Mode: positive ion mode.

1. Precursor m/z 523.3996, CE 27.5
strong (>30%): 57.0708 [C4H9+] 67.0551 [C5H7+] 81.0342 [C5H5O+] 81.0706 [C6H9+] 95.0861 [C7H11+] 193.1225 [C12H17O2+] 211.1329 [C12H19O3+] 523.3999 [C31H55O6+ (precursor)]
medium (5-30%): 55.0551 [C4H7+] 69.0707 [C5H9+] 71.0863 [C5H11+] 79.0549 [C6H7+] 83.0498 [C5H7O+] 83.0862 [C6H11+] 85.0291 [C4H5O2+] 85.1019 [C6H13+] 91.0549 [C7H7+] 93.0704 [C7H9+] 95.0497 [C6H7O+] 97.1017 [C7H13+] 105.0704 [C8H9+] 109.1017 [C8H13+] 111.0809 [C7H11O+] 119.0858 [C9H11+] 131.0858 [C10H11+] 147.1168 [C11H15+] 157.1013 [C12H13+] 175.1119 [C12H15O+]
Result: Best ion formula, uncertain: C31H55O6+. Estimated probability 0.81.

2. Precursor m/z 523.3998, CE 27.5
strong (>30%): 57.0708 [C4H9+] 71.0863 [C5H11+] 81.0342 [C5H5O+] 81.0706 [C6H9+] 95.0861 [C7H11+] 193.1225 [C12H17O2+] 211.1329 [C12H19O3+] 523.4005 [C31H55O6+ (precursor)]
medium (5-30%): 55.0551 [C4H7+] 67.0550 [C5H7+] 69.0707 [C5H9+] 79.0549 [C6H7+] 83.0499 [C5H7O+] 83.0862 [C6H11+] 85.0291 [C4H5O2+] 85.1019 [C6H13+] 91.0549 [C7H7+] 93.0706 [C7H9+] 95.0497 [C6H7O+] 97.1018 [C7H13+] 105.0703 [C8H9+] 109.1016 [C8H13+] 111.0808 [C7H11O+] 119.0859 [C9H11+] 121.1015 [C9H13+] 147.1169 [C11H15+] 157.1014 [C12H13+] 175.1118 [C12H15O+]
Result: Best ion formula, uncertain: C31H55O6+. Estimated probability 0.81.

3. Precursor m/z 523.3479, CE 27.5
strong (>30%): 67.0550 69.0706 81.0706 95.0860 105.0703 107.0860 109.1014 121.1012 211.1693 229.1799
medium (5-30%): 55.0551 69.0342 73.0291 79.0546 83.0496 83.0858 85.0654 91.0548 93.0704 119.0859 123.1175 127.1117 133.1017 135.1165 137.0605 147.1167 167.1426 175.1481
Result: Low-mass fragments fit 147.1167 C11H15+, 137.0605 C8H9O2+, 133.1017 C10H13+, 127.1117 C8H15O+, 123.1175 C9H15+, 121.1012 C9H13+, 119.0859 C9H11+, 109.1014 C8H13+, 107.0860 C8H11+, 105.0703 C8H9+, 95.0860 C7H11+, 93.0704 C7H9+, 91.0548 C7H7+, 85.0654 C5H9O+, 83.0858 C6H11+, 83.0496 C5H7O+, 79.0546 C6H7+. Commonly read as 91.0548 (benzyl or tropylium), though other structures fit. No formula scored well. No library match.

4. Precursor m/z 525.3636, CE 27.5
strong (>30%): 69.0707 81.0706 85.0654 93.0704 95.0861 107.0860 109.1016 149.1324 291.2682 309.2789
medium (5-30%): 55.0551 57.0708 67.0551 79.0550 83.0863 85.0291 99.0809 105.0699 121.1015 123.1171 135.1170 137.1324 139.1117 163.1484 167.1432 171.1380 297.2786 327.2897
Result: Low-mass fragments fit 171.1380 C10H19O2+, 167.1432 C11H19O+, 163.1484 C12H19+, 149.1324 C11H17+, 139.1117 C9H15O+, 137.1324 C10H17+, 135.1170 C10H15+, 123.1171 C9H15+, 121.1015 C9H13+, 109.1016 C8H13+, 107.0860 C8H11+, 105.0699 C8H9+, 99.0809 C6H11O+, 95.0861 C7H11+, 93.0704 C7H9+, 85.0654 C5H9O+, 85.0291 C4H5O2+. No formula scored well. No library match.

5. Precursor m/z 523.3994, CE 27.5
strong (>30%): 57.0708 [C4H9+] 67.0551 [C5H7+] 71.0863 [C5H11+] 81.0342 [C5H5O+] 81.0706 [C6H9+] 95.0861 [C7H11+] 193.1225 [C12H17O2+] 211.1330 [C12H19O3+] 523.3999 [C31H55O6+ (precursor)]
medium (5-30%): 55.0551 [C4H7+] 57.0344 [C3H5O+] 69.0707 [C5H9+] 79.0549 [C6H7+] 83.0499 [C5H7O+] 83.0862 [C6H11+] 85.0291 [C4H5O2+] 85.1018 [C6H13+] 91.0548 [C7H7+] 93.0704 [C7H9+] 95.0497 [C6H7O+] 97.1017 [C7H13+] 105.0703 [C8H9+] 109.1016 [C8H13+] 111.0809 [C7H11O+] 119.0858 [C9H11+] 147.1169 [C11H15+] 157.1012 [C12H13+] 175.1117 [C12H15O+]
Result: Best ion formula, uncertain: C31H55O6+. Estimated probability 0.81.

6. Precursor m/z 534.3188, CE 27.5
strong (>30%): 86.0971 [C5H12N+] 184.0734 [C5H15NO4P+]
medium (5-30%): 60.0817 [C3H10N+] 104.1074 [C5H14NO+] 125.0001 [C2H6O4P+]
weak (<5%): 71.0737 98.9847 534.3183 [C26H49NO8P+ (precursor)]
Result: Likely the lipid PC 18:2 (C26H48NO8P, [M+H]+). Estimated probability 0.72.

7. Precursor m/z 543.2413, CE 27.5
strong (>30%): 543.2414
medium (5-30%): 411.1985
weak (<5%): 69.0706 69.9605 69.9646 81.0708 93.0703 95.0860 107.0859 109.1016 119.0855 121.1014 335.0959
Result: Best ion formula, uncertain: C24H40NaO12+.

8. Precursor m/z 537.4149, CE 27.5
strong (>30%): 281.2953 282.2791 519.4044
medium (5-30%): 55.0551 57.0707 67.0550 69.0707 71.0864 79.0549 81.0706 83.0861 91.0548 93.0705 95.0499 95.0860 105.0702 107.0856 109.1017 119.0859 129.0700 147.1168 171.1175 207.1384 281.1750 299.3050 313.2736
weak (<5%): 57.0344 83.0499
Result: Losses from the precursor: H2O to 519.4044. Low-mass fragments fit 171.1175 C13H15+, 147.1168 C11H15+, 129.0700 C10H9+, 119.0859 C9H11+, 109.1017 C8H13+, 107.0856 C8H11+, 105.0702 C8H9+, 95.0860 C7H11+, 93.0705 C7H9+, 91.0548 C7H7+, 83.0861 C6H11+. Commonly read as 91.0548 (benzyl or tropylium), though other structures fit. No formula scored well. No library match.

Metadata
Study organism: Ilex latifolia
Instrument: Q Exactive
Dataset: Reference metabolome of Ilex latifolia, several tissues, redundant spectra removed
